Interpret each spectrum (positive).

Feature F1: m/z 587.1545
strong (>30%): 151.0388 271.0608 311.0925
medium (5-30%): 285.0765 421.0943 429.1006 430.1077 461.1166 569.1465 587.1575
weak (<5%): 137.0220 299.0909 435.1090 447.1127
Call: Tentative composition C32H27O11+. This scan alone may not settle the call. Eluted at 11.5 min.

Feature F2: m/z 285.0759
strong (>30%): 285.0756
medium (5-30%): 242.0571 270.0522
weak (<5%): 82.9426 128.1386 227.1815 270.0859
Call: Tentatively Acacetin, COc1ccc(-c2cc(=O)c3c(O)cc(O)cc3o2)cc1 or a related isomer (C16H12O5, [M+H]+). Estimated probability 0.53. Eluted at 11.8 min.
Assigned peaks: m/z 242.0571 C14H10O4+• | m/z 270.0522 C15H10O5+• | m/z 285.0756 C16H13O5+ precursor
Candidates for C16H12O5 [M+H]+, with the chance of each: Acacetin, COc1ccc(-c2cc(=O)c3c(O)cc(O)cc3o2)cc1: 0.21 | Genkwanin, COc1cc(O)c2c(=O)cc(-c3ccc(O)cc3)oc2c1: 0.08 | something else: 0.71

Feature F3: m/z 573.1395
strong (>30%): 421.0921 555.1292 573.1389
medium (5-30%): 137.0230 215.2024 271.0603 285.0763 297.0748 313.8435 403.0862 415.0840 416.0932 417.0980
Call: Tentative composition C31H25O11+. Eluted at 10.9 min.

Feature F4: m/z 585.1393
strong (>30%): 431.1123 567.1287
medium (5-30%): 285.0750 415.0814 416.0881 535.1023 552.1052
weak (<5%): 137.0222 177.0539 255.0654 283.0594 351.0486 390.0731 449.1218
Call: Likely formula C32H24O11 ([M+H]+, ion C32H25O11+). Eluted at 11.8 min.

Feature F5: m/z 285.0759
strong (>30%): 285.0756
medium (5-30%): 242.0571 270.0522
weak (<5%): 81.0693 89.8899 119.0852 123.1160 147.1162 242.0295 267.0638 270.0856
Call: Tentatively Acacetin, COc1ccc(-c2cc(=O)c3c(O)cc(O)cc3o2)cc1 or a related isomer (C16H12O5, [M+H]+). Estimated probability 0.53. Eluted at 11.3 min.
Assigned peaks: m/z 242.0571 C14H10O4+• | m/z 267.0638 C16H11O4+ (loss of H2O) | m/z 270.0522 C15H10O5+• | m/z 285.0756 C16H13O5+ precursor
Candidates for C16H12O5 [M+H]+, with the chance of each: Acacetin, COc1ccc(-c2cc(=O)c3c(O)cc(O)cc3o2)cc1: 0.21 | Genkwanin, COc1cc(O)c2c(=O)cc(-c3ccc(O)cc3)oc2c1: 0.08 | something else: 0.71

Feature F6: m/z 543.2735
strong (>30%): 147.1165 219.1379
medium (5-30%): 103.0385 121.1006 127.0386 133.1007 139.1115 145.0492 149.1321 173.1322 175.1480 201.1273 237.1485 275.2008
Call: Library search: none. Formula: undetermined. Small ions: 173.1322 C13H17+, 149.1321 C11H17+, 147.1165 C11H15+, 145.0492 C6H9O4+, 139.1115 C9H15O+, 133.1007 C10H13+, 127.0386 C6H7O3+, 121.1006 C9H13+, 103.0385 C4H7O3+. Eluted at 11.6 min.

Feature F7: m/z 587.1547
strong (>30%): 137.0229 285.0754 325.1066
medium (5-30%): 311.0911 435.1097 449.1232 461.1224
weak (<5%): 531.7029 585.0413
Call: Likely formula C32H26O11 ([M+H]+, ion C32H27O11+). Estimated probability 0.76. Eluted at 11.7 min.
Assigned peaks: m/z 137.0229 C7H5O3+ | m/z 285.0754 C16H13O5+ | m/z 311.0911 C18H15O5+ | m/z 325.1066 C19H17O5+ | m/z 461.1224 C26H21O8+

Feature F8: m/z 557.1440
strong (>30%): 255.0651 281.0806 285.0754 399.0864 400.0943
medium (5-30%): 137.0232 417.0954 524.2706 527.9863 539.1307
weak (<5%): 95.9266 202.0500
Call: Tentative composition C31H25O10+. Estimated probability 0.74. Eluted at 11.4 min.
Assigned peaks: m/z 137.0232 C7H5O3+ | m/z 255.0651 C15H11O4+ | m/z 281.0806 C17H13O4+ | m/z 285.0754 C16H13O5+ | m/z 417.0954 C24H17O7+ | m/z 539.1307 C31H23O9+ (loss of H2O)
Candidates for C31H24O10 [M+H]+, with the chance of each: CC(Cc1ccc(Oc2ccc(C(=O)O)c(C(=O)O)c2)cc1)c1ccc(Oc2ccc(C(=O)O)c(C(=O)O)c2)cc1: 0.12 | CC(C)(c1ccc(Oc2ccc(C(=O)O)c(C(=O)O)c2)cc1)c1ccc(Oc2ccc(C(=O)O)c(C(=O)O)c2)cc1: 0.07 | CC(C)(c1ccc(Oc2ccc(C(=O)O)c(C(=O)O)c2)cc1)c1ccc(Oc2cccc(C(=O)O)c2C(=O)O)cc1: 0.05 | something else: 0.76

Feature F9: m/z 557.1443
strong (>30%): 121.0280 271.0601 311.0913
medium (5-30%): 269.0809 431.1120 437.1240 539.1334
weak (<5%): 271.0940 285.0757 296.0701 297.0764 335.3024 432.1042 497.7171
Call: Likely formula C31H24O10 ([M+H]+, ion C31H25O10+). Estimated probability 0.76. Eluted at 11.4 min.
Assigned peaks: m/z 121.0280 C7H5O2+ | m/z 269.0809 C16H13O4+ | m/z 271.0601 C15H11O5+ | m/z 311.0913 C18H15O5+ | m/z 431.1120 C25H19O7+ | m/z 539.1334 C31H23O9+ (loss of H2O)

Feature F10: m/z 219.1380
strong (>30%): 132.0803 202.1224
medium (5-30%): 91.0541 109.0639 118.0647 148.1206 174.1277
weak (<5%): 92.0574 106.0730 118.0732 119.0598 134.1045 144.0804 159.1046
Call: Composition C14H19O2+; not identified further. This scan alone may not settle the call. Some main peaks are unassigned, so the spectrum may be mixed. Eluted at 11.7 min.

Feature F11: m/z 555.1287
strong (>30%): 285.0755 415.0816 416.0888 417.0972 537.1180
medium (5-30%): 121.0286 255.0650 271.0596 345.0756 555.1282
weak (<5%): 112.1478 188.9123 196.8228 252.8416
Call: Tentative composition C31H23O10+. This scan alone may not settle the call. Eluted at 11.9 min.

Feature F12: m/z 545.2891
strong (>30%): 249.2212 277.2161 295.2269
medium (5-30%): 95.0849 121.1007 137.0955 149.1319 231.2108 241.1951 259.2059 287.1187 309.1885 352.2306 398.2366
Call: Tentative composition C26H45N2O8S+. Estimated probability 0.56. Eluted at 12.0 min.
Assigned peaks: m/z 95.0849 C7H11+ | m/z 121.1007 C9H13+ | m/z 137.0955 C9H13O+ | m/z 149.1319 C11H17+ | m/z 231.2108 C17H27+ | m/z 241.1951 C18H25+ | m/z 249.2212 C17H29O+ | m/z 277.2161 C18H29O2+ | m/z 398.2366 C24H34N2OS+•

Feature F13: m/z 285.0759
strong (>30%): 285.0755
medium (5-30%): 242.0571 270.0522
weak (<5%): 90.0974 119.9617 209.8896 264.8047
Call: Likely formula C16H12O5 ([M+H]+, ion C16H13O5+). Estimated probability 0.88. Eluted at 11.8 min.
Assigned peaks: m/z 242.0571 C14H10O4+• | m/z 270.0522 C15H10O5+• | m/z 285.0755 C16H13O5+ precursor
Candidates, with the chance of each: 2-(3-hydroxy-4-methoxyphenyl)chromenylium-5,7-diol, COc1ccc(-c2ccc3c(O)cc(O)cc3[o+]2)cc1O as [M]+: 0.12 | Obtusifolin, COc1c(O)c(C)cc2c1C(=O)c1c(O)cccc1C2=O as [M+H]+: 0.08 | something else: 0.80

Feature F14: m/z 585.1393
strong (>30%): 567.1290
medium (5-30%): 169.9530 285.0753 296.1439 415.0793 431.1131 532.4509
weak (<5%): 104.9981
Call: Tentative composition C32H25O11+. Eluted at 11.9 min.

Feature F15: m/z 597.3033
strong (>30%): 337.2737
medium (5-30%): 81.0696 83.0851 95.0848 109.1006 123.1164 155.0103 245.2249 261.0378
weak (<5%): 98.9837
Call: Composition C27H50O12P+; not identified further. Eluted at 11.6 min.

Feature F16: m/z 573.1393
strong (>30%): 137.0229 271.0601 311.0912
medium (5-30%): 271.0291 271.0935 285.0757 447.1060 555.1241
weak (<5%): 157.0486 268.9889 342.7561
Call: Tentative composition C31H25O11+. Estimated probability 0.77. Eluted at 11.1 min.
Assigned peaks: m/z 137.0229 C7H5O3+ | m/z 271.0291 C7H11O11+ | m/z 271.0601 C15H11O5+ | m/z 285.0757 C16H13O5+ | m/z 311.0912 C18H15O5+ | m/z 447.1060 C25H19O8+

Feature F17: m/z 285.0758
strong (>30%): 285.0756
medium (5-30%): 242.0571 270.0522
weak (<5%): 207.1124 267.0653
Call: Tentatively Acacetin, COc1ccc(-c2cc(=O)c3c(O)cc(O)cc3o2)cc1 or a related isomer (C16H12O5, [M+H]+). Estimated probability 0.54. Eluted at 11.0 min.
Assigned peaks: m/z 242.0571 C14H10O4+• | m/z 270.0522 C15H10O5+• | m/z 285.0756 C16H13O5+ precursor
Candidates for C16H12O5 [M+H]+, with the chance of each: Acacetin, COc1ccc(-c2cc(=O)c3c(O)cc(O)cc3o2)cc1: 0.11 | Genkwanin, COc1cc(O)c2c(=O)cc(-c3ccc(O)cc3)oc2c1: 0.08 | something else: 0.81

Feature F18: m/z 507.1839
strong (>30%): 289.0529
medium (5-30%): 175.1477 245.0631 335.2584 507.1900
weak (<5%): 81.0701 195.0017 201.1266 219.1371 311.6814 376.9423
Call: Tentative composition C23H32NaO11+. Estimated probability 0.75. Eluted at 11.6 min.
Assigned peaks: m/z 175.1477 C13H19+ | m/z 201.1266 C14H17O+ | m/z 245.0631 C8H14NaO7+ | m/z 289.0529 C9H14NaO9+

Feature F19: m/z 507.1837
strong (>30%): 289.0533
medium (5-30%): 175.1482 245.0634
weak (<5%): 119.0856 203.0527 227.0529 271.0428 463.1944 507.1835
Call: Tentative composition C23H32NaO11+. Eluted at 11.7 min.

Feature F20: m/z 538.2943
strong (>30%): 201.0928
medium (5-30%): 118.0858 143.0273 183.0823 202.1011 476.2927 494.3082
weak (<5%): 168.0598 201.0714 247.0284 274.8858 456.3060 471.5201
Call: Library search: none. Candidate ion formulas, none certain: C27H44N3O6S+ (79% of fragment height). Small ions: 118.0858 C5H12NO2+. Eluted at 10.9 min.

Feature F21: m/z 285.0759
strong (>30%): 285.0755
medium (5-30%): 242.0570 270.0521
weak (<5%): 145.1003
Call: Composition C16H13O5+; not identified further. Estimated probability 0.99. Eluted at 11.3 min.
Assigned peaks: m/z 242.0570 C14H10O4+• | m/z 270.0521 C15H10O5+• | m/z 285.0755 C16H13O5+ precursor
Candidates, with the chance of each: 2-(3-hydroxy-4-methoxyphenyl)chromenylium-5,7-diol, COc1ccc(-c2ccc3c(O)cc(O)cc3[o+]2)cc1O as [M]+: 0.24 | Obtusifolin, COc1c(O)c(C)cc2c1C(=O)c1c(O)cccc1C2=O as [M+H]+: 0.06 | something else: 0.70

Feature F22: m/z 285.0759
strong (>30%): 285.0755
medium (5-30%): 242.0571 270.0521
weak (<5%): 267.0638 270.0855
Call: Tentatively Acacetin, COc1ccc(-c2cc(=O)c3c(O)cc(O)cc3o2)cc1 or a related isomer (C16H12O5, [M+H]+). Estimated probability 0.54. Eluted at 12.1 min.
Assigned peaks: m/z 242.0571 C14H10O4+• | m/z 270.0521 C15H10O5+• | m/z 285.0755 C16H13O5+ precursor
Candidates for C16H12O5 [M+H]+, with the chance of each: Acacetin, COc1ccc(-c2cc(=O)c3c(O)cc(O)cc3o2)cc1: 0.11 | Genkwanin, COc1cc(O)c2c(=O)cc(-c3ccc(O)cc3)oc2c1: 0.08 | something else: 0.81

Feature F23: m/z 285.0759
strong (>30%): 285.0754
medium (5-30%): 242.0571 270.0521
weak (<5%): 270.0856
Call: Tentatively Acacetin, COc1ccc(-c2cc(=O)c3c(O)cc(O)cc3o2)cc1 or a related isomer (C16H12O5, [M+H]+). Estimated probability 0.53. Eluted at 11.5 min.
Assigned peaks: m/z 242.0571 C14H10O4+• | m/z 270.0521 C15H10O5+• | m/z 285.0754 C16H13O5+ precursor
Candidates for C16H12O5 [M+H]+, with the chance of each: Acacetin, COc1ccc(-c2cc(=O)c3c(O)cc(O)cc3o2)cc1: 0.10 | Genkwanin, COc1cc(O)c2c(=O)cc(-c3ccc(O)cc3)oc2c1: 0.08 | something else: 0.82

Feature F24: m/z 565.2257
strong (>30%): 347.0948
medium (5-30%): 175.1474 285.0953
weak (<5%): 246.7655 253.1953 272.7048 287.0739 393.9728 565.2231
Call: Likely formula C26H38O12 ([M+Na]+, ion C26H38NaO12+). Eluted at 11.6 min.

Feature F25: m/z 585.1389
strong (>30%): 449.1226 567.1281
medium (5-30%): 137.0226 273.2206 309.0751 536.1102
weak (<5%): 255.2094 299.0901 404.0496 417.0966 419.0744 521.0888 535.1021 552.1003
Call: Tentative composition C32H25O11+. Estimated probability 0.68. Eluted at 11.3 min.
Assigned peaks: m/z 137.0226 C7H5O3+ | m/z 299.0901 C17H15O5+ | m/z 309.0751 C18H13O5+ | m/z 417.0966 C24H17O7+ | m/z 449.1226 C25H21O8+ | m/z 535.1021 C31H19O9+ (loss of CH6O2) | m/z 567.1281 C32H23O10+ (loss of H2O)

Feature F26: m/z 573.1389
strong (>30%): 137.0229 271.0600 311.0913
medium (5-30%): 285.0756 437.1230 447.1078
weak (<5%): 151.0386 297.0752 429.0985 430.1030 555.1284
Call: Tentative composition C31H25O11+. Estimated probability 0.77. Eluted at 11.1 min.
Assigned peaks: m/z 137.0229 C7H5O3+ | m/z 271.0600 C15H11O5+ | m/z 285.0756 C16H13O5+ | m/z 311.0913 C18H15O5+

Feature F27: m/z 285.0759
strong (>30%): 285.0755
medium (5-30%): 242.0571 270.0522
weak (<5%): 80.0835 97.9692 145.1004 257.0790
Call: Tentatively Acacetin, COc1ccc(-c2cc(=O)c3c(O)cc(O)cc3o2)cc1 or a related isomer (C16H12O5, [M+H]+). Estimated probability 0.53. Eluted at 11.1 min.
Assigned peaks: m/z 242.0571 C14H10O4+• | m/z 270.0522 C15H10O5+• | m/z 285.0755 C16H13O5+ precursor
Candidates for C16H12O5 [M+H]+, with the chance of each: Acacetin, COc1ccc(-c2cc(=O)c3c(O)cc(O)cc3o2)cc1: 0.10 | Genkwanin, COc1cc(O)c2c(=O)cc(-c3ccc(O)cc3)oc2c1: 0.08 | something else: 0.82

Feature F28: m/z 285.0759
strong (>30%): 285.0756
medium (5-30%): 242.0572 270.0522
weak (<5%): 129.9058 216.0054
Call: Likely formula C16H12O5 ([M+H]+, ion C16H13O5+). Estimated probability 0.89. Eluted at 12.0 min.
Assigned peaks: m/z 242.0572 C14H10O4+• | m/z 270.0522 C15H10O5+• | m/z 285.0756 C16H13O5+ precursor
Candidates, with the chance of each: 2-(3-hydroxy-4-methoxyphenyl)chromenylium-5,7-diol, COc1ccc(-c2ccc3c(O)cc(O)cc3[o+]2)cc1O as [M]+: 0.07 | Obtusifolin, COc1c(O)c(C)cc2c1C(=O)c1c(O)cccc1C2=O as [M+H]+: 0.05 | something else: 0.88

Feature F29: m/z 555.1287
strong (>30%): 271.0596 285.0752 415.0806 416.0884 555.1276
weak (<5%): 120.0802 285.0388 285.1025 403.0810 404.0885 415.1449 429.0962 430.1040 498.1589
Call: Likely formula C31H22O10 ([M+H]+, ion C31H23O10+). This scan alone may not settle the call. Estimated probability 0.74. Eluted at 11.6 min.
Assigned peaks: m/z 271.0596 C15H11O5+ | m/z 285.0752 C16H13O5+ | m/z 415.0806 C24H15O7+ | m/z 416.0884 C24H16O7+• | m/z 555.1276 C31H23O10+ precursor

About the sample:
Species: Sorghum bicolor
Mass spectrometer: Orbitrap Fusion
Method: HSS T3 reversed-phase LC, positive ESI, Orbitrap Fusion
Strain: accession PI29
Material: root
Data set: Sorghum Root Metabolomics
